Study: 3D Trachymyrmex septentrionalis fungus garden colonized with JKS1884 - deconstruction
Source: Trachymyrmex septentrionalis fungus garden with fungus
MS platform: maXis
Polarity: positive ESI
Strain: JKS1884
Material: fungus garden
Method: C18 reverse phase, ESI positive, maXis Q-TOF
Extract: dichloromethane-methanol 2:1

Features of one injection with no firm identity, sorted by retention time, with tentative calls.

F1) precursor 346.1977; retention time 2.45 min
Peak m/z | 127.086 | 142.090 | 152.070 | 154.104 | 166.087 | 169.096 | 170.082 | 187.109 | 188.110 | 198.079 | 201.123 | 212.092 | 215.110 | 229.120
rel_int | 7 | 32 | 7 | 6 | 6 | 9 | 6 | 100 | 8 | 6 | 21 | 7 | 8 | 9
label | C6H11N2O+ | - | C8H10NO2+ | - | - | C8H13N2O2+ | C8H12NO3+ | C8H15N2O3+ | - | - | C9H17N2O3+ | C10H14NO4+ | - | -
-> Tentative composition C15H28N3O6+. The call may need more than this one scan.

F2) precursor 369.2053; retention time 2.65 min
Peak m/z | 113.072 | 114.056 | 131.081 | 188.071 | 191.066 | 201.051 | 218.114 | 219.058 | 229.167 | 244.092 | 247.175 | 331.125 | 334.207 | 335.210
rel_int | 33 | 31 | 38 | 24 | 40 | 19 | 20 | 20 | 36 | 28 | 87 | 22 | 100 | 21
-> Low-mass fragments fit 131.081 C5H11N2O2+. No confident formula. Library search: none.

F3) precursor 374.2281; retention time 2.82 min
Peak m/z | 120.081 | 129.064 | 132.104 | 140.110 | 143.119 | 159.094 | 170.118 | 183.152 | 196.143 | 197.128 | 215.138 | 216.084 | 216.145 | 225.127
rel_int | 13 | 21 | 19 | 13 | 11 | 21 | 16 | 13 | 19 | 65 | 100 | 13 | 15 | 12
label | C8H10N+ | - | - | - | - | - | C9H16NO2+ | - | - | C10H17N2O2+ | C10H19N2O3+ | - | - | C16H17O+
-> Tentative composition C17H32N3O6+.
Candidates for C17H31N3O6 [M+H]+, with the chance of each: CC(C)CC(NC(=O)C(CC(C)C)N(C)C(=O)C(N)CC(=O)O)C(=O)O 5%; CCC(C)C(CC(=O)C(N)C(N)C(=O)NC(C(=O)O)C(C)CC)C(=O)O 4%; Glu-Ile-Leu, CCC(C)C(NC(=O)C(N)CCC(=O)O)C(=O)NC(CC(C)C)C(=O)O 4%; Ile-Glu-Ile, CCC(C)C(N)C(=O)NC(CCC(=O)O)C(=O)NC(C(=O)O)C(C)CC 3%; none of these 84%

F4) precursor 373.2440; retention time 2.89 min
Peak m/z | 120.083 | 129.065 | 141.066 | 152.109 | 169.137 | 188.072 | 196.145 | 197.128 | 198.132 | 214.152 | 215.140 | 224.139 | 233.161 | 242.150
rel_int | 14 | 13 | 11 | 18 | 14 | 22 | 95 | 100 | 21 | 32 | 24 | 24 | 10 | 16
label | - | C5H9N2O2+ | C6H9N2O2+ | - | - | - | C10H18N3O+ | C10H17N2O2+ | - | - | C10H19N2O3+ | C11H18N3O2+ | C9H21N4O3+ | C11H20N3O3+
-> Likely formula C17H32N4O5 ([M+H]+, ion C17H33N4O5+).

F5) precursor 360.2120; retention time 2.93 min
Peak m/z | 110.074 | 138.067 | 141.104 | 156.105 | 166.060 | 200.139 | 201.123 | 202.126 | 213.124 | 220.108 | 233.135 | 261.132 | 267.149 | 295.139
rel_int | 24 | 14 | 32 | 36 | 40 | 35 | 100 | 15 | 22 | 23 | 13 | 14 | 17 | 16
label | - | C6H8N3O+ | - | - | - | C9H18N3O2+ | C9H17N2O3+ | - | C10H17N2O3+ | - | - | - | - | -
-> Tentative composition C16H30N3O6+.

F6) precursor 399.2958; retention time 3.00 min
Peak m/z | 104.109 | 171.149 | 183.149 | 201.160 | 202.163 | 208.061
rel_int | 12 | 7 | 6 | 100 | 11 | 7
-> Low-mass fragments fit 171.149 C9H19N2O+. Candidate ion formulas, none certain: C20H39N4O4+ (60% of fragment height). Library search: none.

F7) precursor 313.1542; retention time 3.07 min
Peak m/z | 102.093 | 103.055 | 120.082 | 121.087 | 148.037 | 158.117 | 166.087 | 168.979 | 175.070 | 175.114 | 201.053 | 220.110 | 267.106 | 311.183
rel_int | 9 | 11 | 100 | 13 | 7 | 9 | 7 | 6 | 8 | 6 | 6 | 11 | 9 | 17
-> Likely formula C18H20N2O3 ([M+H]+, ion C18H21N2O3+).

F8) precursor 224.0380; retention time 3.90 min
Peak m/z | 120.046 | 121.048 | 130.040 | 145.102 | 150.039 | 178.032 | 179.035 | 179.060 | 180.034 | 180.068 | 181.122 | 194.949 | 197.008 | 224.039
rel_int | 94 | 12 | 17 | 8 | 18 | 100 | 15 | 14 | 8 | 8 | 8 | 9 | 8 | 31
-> Tentative composition C10H10NO3S+. The call may need more than this one scan. Much of the strong signal is not assigned to this ion.

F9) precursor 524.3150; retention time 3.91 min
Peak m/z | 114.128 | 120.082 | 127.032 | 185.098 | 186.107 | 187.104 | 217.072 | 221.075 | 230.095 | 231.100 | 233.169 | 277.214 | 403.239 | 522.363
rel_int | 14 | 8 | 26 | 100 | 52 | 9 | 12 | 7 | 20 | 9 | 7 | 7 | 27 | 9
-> Low-mass fragments fit 120.082 C8H10N+, 114.128 C7H16N+. No confident formula. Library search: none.

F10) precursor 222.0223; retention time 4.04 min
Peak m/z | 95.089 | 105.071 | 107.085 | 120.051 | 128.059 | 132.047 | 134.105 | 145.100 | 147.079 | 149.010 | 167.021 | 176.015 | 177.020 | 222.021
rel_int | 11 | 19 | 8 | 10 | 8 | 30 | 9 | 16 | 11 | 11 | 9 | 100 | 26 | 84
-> Ion formula C10H8NO3S+; adduct and structure open. This scan alone may not settle the call.

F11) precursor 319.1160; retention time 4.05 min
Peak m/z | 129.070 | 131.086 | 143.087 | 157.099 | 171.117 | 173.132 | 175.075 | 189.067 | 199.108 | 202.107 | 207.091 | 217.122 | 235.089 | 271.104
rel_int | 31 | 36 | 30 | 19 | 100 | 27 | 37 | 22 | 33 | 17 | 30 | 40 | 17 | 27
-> Low-mass fragments fit 173.132 C13H17+, 171.117 C13H15+, 131.086 C10H11+, 129.070 C10H9+. No confident formula. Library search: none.

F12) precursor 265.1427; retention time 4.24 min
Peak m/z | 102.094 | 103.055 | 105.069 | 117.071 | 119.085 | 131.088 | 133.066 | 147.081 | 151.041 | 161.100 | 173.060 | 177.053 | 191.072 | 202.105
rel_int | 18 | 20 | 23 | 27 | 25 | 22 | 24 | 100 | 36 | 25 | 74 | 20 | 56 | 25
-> Ion formula C15H21O4+; adduct and structure open. Much of the strong signal is not assigned to this ion.

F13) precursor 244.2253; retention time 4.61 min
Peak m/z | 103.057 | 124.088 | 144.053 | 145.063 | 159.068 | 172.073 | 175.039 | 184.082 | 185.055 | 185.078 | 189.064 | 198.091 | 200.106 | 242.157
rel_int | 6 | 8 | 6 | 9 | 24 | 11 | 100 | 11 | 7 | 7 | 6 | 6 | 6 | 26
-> Tentative composition C14H30NO2+. This scan alone may not settle the call. Much of the strong signal is not assigned to this ion.

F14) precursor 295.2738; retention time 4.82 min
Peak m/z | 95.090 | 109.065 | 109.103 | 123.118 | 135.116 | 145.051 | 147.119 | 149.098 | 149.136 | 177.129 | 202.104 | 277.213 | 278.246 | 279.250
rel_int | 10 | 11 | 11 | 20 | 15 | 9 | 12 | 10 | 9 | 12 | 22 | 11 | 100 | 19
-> Tentatively the lipid FA 14:2 amide of putrescine (C18H34N2O, [M+H]+).

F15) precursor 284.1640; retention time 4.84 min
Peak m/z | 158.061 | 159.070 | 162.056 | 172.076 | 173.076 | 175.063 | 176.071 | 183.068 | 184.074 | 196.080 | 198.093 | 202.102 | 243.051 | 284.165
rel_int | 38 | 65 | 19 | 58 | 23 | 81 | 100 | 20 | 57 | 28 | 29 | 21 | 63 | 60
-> No confident formula. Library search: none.

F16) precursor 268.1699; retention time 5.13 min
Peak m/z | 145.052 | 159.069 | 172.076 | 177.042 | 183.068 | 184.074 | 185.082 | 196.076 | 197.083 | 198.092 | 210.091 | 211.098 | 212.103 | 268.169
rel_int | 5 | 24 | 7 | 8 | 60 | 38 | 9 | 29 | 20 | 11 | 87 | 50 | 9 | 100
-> Candidate ion formulas, none certain: C18H22NO+ (68% of fragment height). The first would be C18H21NO as [M+H]+. Under C18H22NO+: fragment formulas: 210.091 C14H12NO+, 198.092 C13H12NO+, 196.076 C13H10NO+, 172.076 C11H10NO+. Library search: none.

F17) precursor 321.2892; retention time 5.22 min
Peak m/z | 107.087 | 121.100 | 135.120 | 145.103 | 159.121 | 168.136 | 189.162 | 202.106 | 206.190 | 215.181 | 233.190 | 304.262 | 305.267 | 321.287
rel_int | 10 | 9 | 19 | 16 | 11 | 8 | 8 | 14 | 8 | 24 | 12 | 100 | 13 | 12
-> Tentative composition C20H37N2O+.

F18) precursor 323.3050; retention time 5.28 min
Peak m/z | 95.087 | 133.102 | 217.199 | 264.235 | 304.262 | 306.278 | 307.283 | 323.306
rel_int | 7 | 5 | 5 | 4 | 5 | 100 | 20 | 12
label | - | - | - | - | - | C20H36NO+ | - | precursor
-> Tentatively the lipid FA 16:2 amide of putrescine (C20H38N2O, [M+H]+).

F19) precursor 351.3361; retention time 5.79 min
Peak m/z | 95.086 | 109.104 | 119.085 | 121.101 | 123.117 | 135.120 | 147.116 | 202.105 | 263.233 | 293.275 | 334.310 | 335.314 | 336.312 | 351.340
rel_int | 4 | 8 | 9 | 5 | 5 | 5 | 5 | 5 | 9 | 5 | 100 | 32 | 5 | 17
label | C7H11+ | - | C9H11+ | C9H13+ | C9H15+ | - | C11H15+ | - | - | - | C22H40NO+ | - | - | precursor
-> Tentatively the lipid FA 18:2 amide of putrescine (C22H42N2O, [M+H]+).

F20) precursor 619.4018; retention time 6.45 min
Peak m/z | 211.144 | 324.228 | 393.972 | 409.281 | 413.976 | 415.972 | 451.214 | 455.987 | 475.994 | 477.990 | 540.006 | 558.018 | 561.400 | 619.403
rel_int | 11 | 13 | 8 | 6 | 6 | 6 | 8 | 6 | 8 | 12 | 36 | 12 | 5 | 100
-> Tentative composition C30H60NaO11+.

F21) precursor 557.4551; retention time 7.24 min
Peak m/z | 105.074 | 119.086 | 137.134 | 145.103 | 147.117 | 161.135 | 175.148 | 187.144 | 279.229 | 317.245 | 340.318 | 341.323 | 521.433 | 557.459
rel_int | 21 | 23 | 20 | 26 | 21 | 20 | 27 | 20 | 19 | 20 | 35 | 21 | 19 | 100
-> Tentative composition C36H61O4+. This ion alone may not settle the call.

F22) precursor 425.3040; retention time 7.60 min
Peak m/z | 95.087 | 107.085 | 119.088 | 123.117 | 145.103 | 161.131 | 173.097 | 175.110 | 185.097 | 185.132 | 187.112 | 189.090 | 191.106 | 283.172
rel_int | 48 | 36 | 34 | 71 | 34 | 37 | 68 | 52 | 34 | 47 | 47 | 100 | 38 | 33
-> Tentative composition C28H41O3+.

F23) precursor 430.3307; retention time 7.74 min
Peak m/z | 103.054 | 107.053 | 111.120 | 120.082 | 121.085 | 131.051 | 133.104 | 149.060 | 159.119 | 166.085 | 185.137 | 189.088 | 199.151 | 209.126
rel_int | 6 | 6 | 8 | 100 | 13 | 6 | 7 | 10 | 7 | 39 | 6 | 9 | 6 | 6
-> Ion formula C27H44NO3+; adduct and structure open.

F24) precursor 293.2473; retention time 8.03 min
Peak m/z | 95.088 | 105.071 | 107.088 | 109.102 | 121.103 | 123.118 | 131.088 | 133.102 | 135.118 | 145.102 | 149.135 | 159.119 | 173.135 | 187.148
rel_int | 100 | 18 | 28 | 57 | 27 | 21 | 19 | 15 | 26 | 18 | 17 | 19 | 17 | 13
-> Low-mass fragments fit 135.118 C10H15+, 133.102 C10H13+. No confident formula. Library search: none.

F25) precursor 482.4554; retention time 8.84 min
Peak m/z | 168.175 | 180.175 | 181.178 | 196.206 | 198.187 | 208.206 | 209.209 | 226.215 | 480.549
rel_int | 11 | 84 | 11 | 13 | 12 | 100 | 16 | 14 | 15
label | C11H22N+ | C12H22N+ | - | C13H26N+ | - | C14H26N+ | - | C14H28NO+ | -
-> Tentatively the lipid Cer 30:1;O2 (C30H59NO3, [M+H]+).

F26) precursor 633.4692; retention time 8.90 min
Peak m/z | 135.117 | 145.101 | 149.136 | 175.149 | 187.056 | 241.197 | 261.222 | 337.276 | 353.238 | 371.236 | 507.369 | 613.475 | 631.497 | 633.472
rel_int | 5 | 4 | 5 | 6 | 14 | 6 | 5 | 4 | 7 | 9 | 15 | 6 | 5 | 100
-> Low-mass fragments fit 145.101 C11H13+, 135.117 C10H15+. No confident formula. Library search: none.

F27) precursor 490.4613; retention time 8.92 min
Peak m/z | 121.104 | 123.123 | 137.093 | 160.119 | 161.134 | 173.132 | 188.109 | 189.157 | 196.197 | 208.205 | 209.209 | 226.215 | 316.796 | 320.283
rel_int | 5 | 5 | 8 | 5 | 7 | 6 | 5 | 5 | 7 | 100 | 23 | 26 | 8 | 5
label | - | - | - | - | - | C13H17+ | - | - | - | C14H26N+ | - | - | - | -
-> Ion formula C32H60NO2+; adduct and structure open.

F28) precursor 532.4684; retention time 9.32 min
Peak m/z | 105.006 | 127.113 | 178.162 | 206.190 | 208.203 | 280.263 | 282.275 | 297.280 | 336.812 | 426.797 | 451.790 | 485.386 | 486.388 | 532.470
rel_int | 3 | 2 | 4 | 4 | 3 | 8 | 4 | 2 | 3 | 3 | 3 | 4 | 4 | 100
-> Ion formula C32H63NNaO3+; adduct and structure open. This ion alone may not settle the call.

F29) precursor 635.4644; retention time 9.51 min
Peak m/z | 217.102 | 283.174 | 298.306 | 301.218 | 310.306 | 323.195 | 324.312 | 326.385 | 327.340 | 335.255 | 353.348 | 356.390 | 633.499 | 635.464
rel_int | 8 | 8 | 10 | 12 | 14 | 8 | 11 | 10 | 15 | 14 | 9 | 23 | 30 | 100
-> No confident formula. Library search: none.
